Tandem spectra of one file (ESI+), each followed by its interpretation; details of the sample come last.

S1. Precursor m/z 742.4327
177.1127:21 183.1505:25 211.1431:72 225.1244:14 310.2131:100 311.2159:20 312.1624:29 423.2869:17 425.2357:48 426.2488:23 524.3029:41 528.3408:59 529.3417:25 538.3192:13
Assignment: Likely formula C34H59N7O11 ([M+H]+, ion C34H60N7O11+). A better scan would help confirm this. Estimated probability 0.85. tR 229 s.

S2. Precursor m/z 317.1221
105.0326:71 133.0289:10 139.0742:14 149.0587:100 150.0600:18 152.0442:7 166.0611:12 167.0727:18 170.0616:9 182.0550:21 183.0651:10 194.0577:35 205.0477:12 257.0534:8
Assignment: Tentative composition C14H21O8+. Estimated probability 0.57. tR 185 s.

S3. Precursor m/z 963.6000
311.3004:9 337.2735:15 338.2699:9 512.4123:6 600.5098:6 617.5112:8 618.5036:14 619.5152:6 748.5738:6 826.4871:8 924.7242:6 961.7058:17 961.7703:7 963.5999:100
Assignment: Not annotated. tR 627 s.

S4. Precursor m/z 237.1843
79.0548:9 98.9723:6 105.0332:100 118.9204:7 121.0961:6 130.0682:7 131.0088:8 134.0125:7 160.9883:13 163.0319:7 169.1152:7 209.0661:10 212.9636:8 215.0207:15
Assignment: Tentative composition C15H25O2+. Estimated probability 0.89. tR 338 s.

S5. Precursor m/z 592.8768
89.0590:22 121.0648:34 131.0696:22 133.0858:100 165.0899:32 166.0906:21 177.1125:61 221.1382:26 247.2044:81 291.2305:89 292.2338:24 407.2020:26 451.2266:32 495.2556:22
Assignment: Small ions: 133.0858 C6H13O3+, 121.0648 C8H9O+, 89.0590 C4H9O2+. Often a marker: 133.0858 (polyethylene glycol unit), 89.0590 (polyethylene glycol unit); isomers are possible. tR 422 s.

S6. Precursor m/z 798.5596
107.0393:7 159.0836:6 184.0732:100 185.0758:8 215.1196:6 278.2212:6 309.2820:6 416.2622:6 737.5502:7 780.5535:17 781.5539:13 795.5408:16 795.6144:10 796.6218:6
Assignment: Likely the lipid PC 36:4;O (C44H80NO9P, [M+H]+). Estimated probability 0.74. tR 567 s.

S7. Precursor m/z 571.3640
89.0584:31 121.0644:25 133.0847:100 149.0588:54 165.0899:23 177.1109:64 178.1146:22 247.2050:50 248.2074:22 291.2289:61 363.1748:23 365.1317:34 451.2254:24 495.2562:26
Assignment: Small ions: 121.0644 C8H9O+. tR 426 s.

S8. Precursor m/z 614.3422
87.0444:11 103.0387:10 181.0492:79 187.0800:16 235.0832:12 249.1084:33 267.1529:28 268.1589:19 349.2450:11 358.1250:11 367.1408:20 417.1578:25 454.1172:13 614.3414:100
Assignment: Small ions: 103.0387 C4H7O3+, 87.0444 C4H7O2+. tR 218 s.

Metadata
Sample origin: Homo sapiens
Mass spectrometer: maXis
Study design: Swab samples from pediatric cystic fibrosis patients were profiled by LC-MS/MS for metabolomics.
Method: maXis LC-MS/MS
Clinical group: pediatric cystic fibrosis
Study: Pediatric CF samples
Tags: Cystic fibrosis, pediatric
Repository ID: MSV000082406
